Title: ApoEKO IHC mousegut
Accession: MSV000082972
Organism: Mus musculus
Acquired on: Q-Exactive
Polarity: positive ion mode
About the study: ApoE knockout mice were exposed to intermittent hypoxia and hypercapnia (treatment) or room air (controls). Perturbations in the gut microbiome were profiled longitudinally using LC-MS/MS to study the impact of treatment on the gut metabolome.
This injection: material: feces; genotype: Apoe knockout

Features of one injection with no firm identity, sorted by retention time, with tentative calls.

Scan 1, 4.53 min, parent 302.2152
++++ (> 50 %):
180.1025	165.1642 [C12H21+ (C4H11NO2S lost)]	189.1646 [C14H21+ (C2H11NO2S lost)]
+++ (20–50 %):
95.0857 [C7H11+]	109.1016 [C8H13+ (C8H19NO2S lost)]	81.0702 [C6H9+]	124.0762 [C7H10NO+ (C9H22OS lost)]	207.1750 [C14H23O+ (C2H9NOS lost)]
++ (5–20 %):
133.1018 [C10H13+ (C6H19NO2S lost)]	83.0858 [C6H11+]	123.1173 [C9H15+ (C7H17NO2S lost)]	69.0703 [C5H9+]	67.0546 [C5H7+]	285.1889 [C16H29O2S+ (NH3 lost)]	119.0860 [C9H11+ (C7H21NO2S lost)]	107.0859 [C8H11+ (C8H21NO2S lost)]	97.1014 [C7H13+]	147.1173 [C11H15+ (C5H17NO2S lost)]
Assignment: Ion formula probably C16H32NO2S+. This scan alone may not settle the call.

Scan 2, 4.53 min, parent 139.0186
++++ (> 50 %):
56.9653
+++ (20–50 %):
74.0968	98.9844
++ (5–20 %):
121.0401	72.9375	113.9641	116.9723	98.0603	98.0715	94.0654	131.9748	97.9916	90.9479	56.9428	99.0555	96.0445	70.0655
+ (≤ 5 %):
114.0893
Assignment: Reads as inorganic or metal-containing ion. This scan alone may not settle the call.

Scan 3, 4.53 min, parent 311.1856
++++ (> 50 %):
209.1178 [C12H17O3+ (C5H10O2 lost)]	237.1125 [C13H17O4+ (C4H10O lost)]
++ (5–20 %):
248.9008	210.1213	255.1232 [C13H19O5+ (C4H8 lost)]	57.0704 [C4H9+]	238.1158	192.9117	153.0549 [C8H9O3+ (C9H18O2 lost)]	266.9112	84.9599	249.1436	293.1752 [C17H25O4+ (H2O lost)]
+ (≤ 5 %):
210.9220	311.1852 [precursor]	181.0503 [C9H9O4+ (C8H18O lost)]	111.0444 [C6H7O2+]	81.0701 [C6H9+]
Assignment: Ion formula probably C17H27O5+.

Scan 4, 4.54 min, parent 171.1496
++++ (> 50 %):
171.1496 [precursor]	89.0712 [C3H9N2O+ (C6H10 lost)]	72.0448 [C3H6NO+ (C6H13N lost)]	86.0967 [C5H12N+ (C4H7NO lost)]
+++ (20–50 %):
130.0505	148.9774	84.0446 [C4H6NO+ (C5H13N lost)]	130.9670	150.0146
++ (5–20 %):
88.9528	122.0197	132.1025	83.0858 [C6H11+ (C3H8N2O lost)]	72.9375	107.9508	130.0870	149.9409	55.0548 [C4H7+ (C5H12N2O lost)]
Assignment: C9H19N2O+; most likely C9H18N2O as [M+H]+. No structure assigned. This scan alone may not settle the call.

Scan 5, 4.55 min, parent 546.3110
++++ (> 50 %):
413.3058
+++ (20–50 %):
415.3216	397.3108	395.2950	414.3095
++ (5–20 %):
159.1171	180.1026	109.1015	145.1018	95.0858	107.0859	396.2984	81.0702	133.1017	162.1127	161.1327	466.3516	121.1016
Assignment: By mass alone: 161.1327 C12H17+, 159.1171 C12H15+, 145.1018 C11H13+, 133.1017 C10H13+, 121.1016 C9H13+, 109.1015 C8H13+, 107.0859 C8H11+, 95.0858 C7H11+, 81.0702 C6H9+.

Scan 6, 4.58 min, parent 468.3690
++++ (> 50 %):
415.3215 [C27H43O3+ (2 H2O + NH3 lost)]	397.3109 [C27H41O2+ (H9NO3 lost)]
+++ (20–50 %):
416.3248	107.0858 [C8H11+]	159.1172 [C12H15+]	133.1017 [C10H13+]
++ (5–20 %):
95.0857 [C7H11+]	121.1016 [C9H13+]	147.1172 [C11H15+]	109.1016 [C8H13+]	398.3146	119.0862 [C9H11+]	161.1327 [C12H17+]	145.1018 [C11H13+]	180.1022 [C10H14NO2+]	81.0702 [C6H9+]	184.0741 [C9H12O4+•]	173.1330 [C13H17+]
Assignment: Likely trihydroxycholestanoic acid, CC(CCCC(C)C1CCC2C3C(O)CC4CC(O)CCC4(C)C3CC(O)C12C)C(=O)O (C27H46O5, [M+NH4]+).
Candidates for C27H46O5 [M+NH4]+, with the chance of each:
  trihydroxycholestanoic acid, CC(CCCC(C)C1CCC2C3C(O)CC4CC(O)CCC4(C)C3CC(O)C12C)C(=O)O 74%
  CC(CCCC(C)C1CC(O)C2C3C(O)CC4CC(O)CCC4(C)C3CCC12C)C(=O)O 3%
  other 23%

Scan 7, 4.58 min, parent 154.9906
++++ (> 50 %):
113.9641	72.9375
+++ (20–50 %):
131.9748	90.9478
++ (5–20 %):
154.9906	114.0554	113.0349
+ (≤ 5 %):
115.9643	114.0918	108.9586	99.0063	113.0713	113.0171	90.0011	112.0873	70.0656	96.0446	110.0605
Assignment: Reads as inorganic or metal-containing ion.

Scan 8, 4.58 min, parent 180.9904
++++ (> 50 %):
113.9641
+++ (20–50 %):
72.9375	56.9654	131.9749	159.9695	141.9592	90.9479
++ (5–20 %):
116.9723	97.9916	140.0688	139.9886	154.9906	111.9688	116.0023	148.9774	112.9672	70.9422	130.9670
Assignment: Reads as inorganic or metal-containing ion.

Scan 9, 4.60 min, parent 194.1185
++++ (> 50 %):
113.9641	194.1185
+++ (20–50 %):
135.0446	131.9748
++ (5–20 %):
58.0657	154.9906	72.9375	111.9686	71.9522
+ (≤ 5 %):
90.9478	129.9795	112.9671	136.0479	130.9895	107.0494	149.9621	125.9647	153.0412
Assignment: Ion formula probably C11H16NO2+. This scan alone may not settle the call. Much of the strong signal is not assigned to this ion.

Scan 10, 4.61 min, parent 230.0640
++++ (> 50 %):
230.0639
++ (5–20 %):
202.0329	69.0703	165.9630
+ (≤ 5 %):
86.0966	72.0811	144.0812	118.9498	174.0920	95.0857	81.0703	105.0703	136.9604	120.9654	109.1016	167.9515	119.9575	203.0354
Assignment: Ion formula C13H12NOS+; adduct and structure open. This scan alone may not settle the call.

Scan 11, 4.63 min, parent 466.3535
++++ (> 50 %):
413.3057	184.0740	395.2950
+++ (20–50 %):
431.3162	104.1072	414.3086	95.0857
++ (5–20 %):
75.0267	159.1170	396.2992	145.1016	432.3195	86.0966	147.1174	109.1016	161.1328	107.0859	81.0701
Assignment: Mass differences fit H2O + NH3 to 431.3162. By mass alone: 161.1328 C12H17+, 159.1170 C12H15+, 147.1174 C11H15+, 145.1016 C11H13+, 109.1016 C8H13+, 107.0859 C8H11+, 104.1072 C5H14NO+, 95.0857 C7H11+, 86.0966 C5H12N+, 81.0701 C6H9+.

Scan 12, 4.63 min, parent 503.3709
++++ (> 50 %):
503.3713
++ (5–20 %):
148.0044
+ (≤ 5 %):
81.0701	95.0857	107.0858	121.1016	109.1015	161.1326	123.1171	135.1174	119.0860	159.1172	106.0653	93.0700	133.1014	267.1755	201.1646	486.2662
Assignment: By mass alone: 161.1326 C12H17+, 159.1172 C12H15+, 135.1174 C10H15+, 133.1014 C10H13+, 123.1171 C9H15+, 121.1016 C9H13+, 119.0860 C9H11+, 109.1015 C8H13+, 107.0858 C8H11+, 106.0653 C7H8N+, 95.0857 C7H11+, 93.0700 C7H9+, 81.0701 C6H9+.

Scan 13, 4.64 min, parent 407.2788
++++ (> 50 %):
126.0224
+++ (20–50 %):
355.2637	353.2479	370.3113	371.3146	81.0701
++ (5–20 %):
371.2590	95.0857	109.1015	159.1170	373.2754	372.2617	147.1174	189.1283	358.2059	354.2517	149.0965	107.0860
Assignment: C24H39O5+; most likely C24H38O5 as [M+H]+. No structure assigned.

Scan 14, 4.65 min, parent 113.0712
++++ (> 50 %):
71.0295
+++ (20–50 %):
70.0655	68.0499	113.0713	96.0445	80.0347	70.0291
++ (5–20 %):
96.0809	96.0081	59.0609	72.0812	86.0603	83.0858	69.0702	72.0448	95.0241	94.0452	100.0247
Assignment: Ion formula probably C5H9N2O+.

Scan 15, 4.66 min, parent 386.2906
++++ (> 50 %):
319.2273 [C20H31O3+ (CH9NO2 lost)]	81.0701 [C6H9+]	95.0857 [C7H11+]	139.0760 [C8H11O2+]	67.0546 [C5H7+]	119.0860 [C9H11+]	93.0701 [C7H9+]	301.2167 [C20H29O2+ (CH11NO3 lost)]	105.0702 [C8H9+]
+++ (20–50 %):
175.1487 [C13H19+]	115.0870	85.1014 [C6H13+]	107.0858 [C8H11+]	121.1017 [C9H13+]	113.0965 [C7H13O+]	147.1174 [C11H15+]	151.0758 [C9H11O2+]	145.1018 [C11H13+]
Assignment: Ion formula probably C21H40NO5+.

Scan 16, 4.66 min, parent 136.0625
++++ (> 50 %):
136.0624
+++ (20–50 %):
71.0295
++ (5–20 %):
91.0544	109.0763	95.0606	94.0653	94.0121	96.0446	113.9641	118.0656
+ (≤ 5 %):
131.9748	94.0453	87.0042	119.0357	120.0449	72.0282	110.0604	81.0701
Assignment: Ion formula probably C5H6N5+.

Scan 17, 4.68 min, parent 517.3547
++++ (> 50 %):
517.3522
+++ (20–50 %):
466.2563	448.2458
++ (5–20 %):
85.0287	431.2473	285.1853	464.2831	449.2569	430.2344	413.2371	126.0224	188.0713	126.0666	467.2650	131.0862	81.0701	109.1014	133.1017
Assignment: By mass alone: 133.1017 C10H13+, 131.0862 C10H11+, 126.0666 C5H8N3O+, 109.1014 C8H13+, 85.0287 C4H5O2+, 81.0701 C6H9+.

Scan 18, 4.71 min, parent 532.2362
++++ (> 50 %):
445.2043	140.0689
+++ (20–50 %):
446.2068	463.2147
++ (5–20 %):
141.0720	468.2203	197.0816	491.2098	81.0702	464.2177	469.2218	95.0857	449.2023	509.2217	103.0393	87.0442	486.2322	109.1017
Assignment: Mass differences fit CH2O2 + H2O to 468.2203. By mass alone: 109.1017 C8H13+, 103.0393 C4H7O3+, 95.0857 C7H11+, 87.0442 C4H7O2+, 81.0702 C6H9+.

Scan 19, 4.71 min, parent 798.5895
++++ (> 50 %):
391.2847 [C24H39O4+]	373.2741 [C24H37O3+]	309.2580 [C23H33+]	355.2635 [C24H35O2+]
+++ (20–50 %):
392.2880	374.2774
++ (5–20 %):
337.2529 [C24H33O+]	310.2613	145.1016 [C11H13+]	356.2669	215.1797 [C16H23+]	149.1328 [C11H17+]
+ (≤ 5 %):
319.2423 [C24H31+]	338.2562	245.1538	201.1646	199.1488	109.1014
Assignment: Likely 12-Ketolithocholic acid, CC(CCC(=O)O)C1CCC2C3CCC4CC(O)CCC4(C)C3CC(=O)C12C or a close isomer (C24H38O4, [2M+NH4]+). Likely class: Steroids and steroid derivatives. Another ion of the same compound would help confirm this.

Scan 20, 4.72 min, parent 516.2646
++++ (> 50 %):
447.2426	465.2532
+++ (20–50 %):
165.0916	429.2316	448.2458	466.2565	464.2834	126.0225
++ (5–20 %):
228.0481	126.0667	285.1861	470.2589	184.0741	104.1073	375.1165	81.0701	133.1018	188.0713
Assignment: Mass differences fit CH2O2 to 470.2589. Ranked ion formulas (unconfirmed): C25H42NO8S+ 0.52. Under C25H42NO8S+: assigned ions: 470.2589 C24H40NO6S+, 447.2426 C22H39O7S+, 429.2316 C22H37O6S+, 285.1861 C19H25O2+, 228.0481 C13H10NOS+, 188.0713 C11H10NO2+, 165.0916 C10H13O2+, 133.1018 C10H13+, 126.0225 C2H8NO3S+, 104.1073 C5H14NO+, 81.0701 C6H9+.

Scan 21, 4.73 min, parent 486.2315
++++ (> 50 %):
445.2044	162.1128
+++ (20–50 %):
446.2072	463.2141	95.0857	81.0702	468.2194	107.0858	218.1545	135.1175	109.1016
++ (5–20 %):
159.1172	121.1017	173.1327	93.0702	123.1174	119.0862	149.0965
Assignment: By mass alone: 173.1327 C13H17+, 162.1128 C7H16NO3+, 159.1172 C12H15+, 149.0965 C10H13O+, 135.1175 C10H15+, 123.1174 C9H15+, 121.1017 C9H13+, 119.0862 C9H11+, 109.1016 C8H13+, 107.0858 C8H11+, 95.0857 C7H11+, 93.0702 C7H9+, 81.0702 C6H9+.

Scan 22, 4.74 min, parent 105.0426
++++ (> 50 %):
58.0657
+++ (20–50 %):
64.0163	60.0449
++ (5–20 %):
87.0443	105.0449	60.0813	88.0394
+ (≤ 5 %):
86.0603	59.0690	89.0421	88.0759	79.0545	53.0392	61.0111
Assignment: Ion formula C4H6N2Na+; adduct and structure open. Another ion of the same compound would help confirm this.

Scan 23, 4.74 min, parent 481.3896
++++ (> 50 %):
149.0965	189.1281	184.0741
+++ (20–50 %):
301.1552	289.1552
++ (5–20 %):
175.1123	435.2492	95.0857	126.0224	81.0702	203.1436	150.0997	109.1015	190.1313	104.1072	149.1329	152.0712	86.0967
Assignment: By mass alone: 152.0712 C8H10NO2+, 149.1329 C11H17+, 149.0965 C10H13O+, 109.1015 C8H13+, 104.1072 C5H14NO+, 95.0857 C7H11+, 86.0967 C5H12N+, 81.0702 C6H9+.

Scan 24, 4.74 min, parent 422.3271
++++ (> 50 %):
165.0915 [C10H13O2+]	309.2587 [C23H33+ (C2H11NO4 lost)]	355.2642 [C24H35O2+ (CH9NO2 lost)]	373.2744 [C24H37O3+ (CH7NO lost)]
+++ (20–50 %):
149.0965 [C10H13O+]	324.3628	95.0857 [C7H11+]	145.1019 [C11H13+]	109.1016 [C8H13+]	81.0702 [C6H9+]	337.2531 [C24H33O+ (CH11NO3 lost)]	107.0859 [C8H11+]	205.1229 [C13H17O2+]	391.2845 [C24H39O4+ (CH5N lost)]	135.1174 [C10H15+]	93.0701 [C7H9+]
++ (5–20 %):
148.0043	405.2637
Assignment: C25H44NO4+; most likely C25H40O4 as [M+NH4]+. No structure assigned.
Candidates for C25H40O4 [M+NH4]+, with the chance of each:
  methyl (3alpha)-3-hydroxy-12-oxocholan-24-oate, COC(=O)CCC(C)C1CCC2C3CCC4CC(O)CCC4(C)C3CC(=O)C12C 30%
  COC1CCC2(C)C(CCC3C2CC(=O)C2(C)C(C(C)CCC(=O)O)CCC32)C1 13%
  COC(=O)CCC(C)C1CCC2C3CCC4CCCCC4(C)C3C(O)C(=O)C12C 9%
  COC1CCC2(C)C(CC(=O)C3C2CCC2(C)C(C(C)CCC(=O)O)CCC32)C1 4%
  other 44%

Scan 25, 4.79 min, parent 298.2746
++++ (> 50 %):
280.2639 [C18H34NO+ (H2O lost)]
+++ (20–50 %):
281.2675
++ (5–20 %):
95.0857 [C7H11+]	81.0701 [C6H9+]	56.0500 [C3H6N+]	67.0547 [C5H7+]	69.0703 [C5H9+]	262.2534 [C18H32N+ (2 H2O lost)]	93.0701 [C7H9+]	250.2534 [C17H32N+ (CH4O2 lost)]	109.1016 [C8H13+ (C10H23NO2 lost)]	83.0858 [C6H11+]	107.0858 [C8H11+ (C10H25NO2 lost)]	55.0548 [C4H7+]	253.1955	121.1017 [C9H13+ (C9H23NO2 lost)]	82.0654 [C5H8N+]
+ (≤ 5 %):
79.0546 [C6H7+]
Assignment: Tentatively the lipid SPB 18:2;O2 (C18H35NO2, [M+H]+). This scan alone may not settle the call.
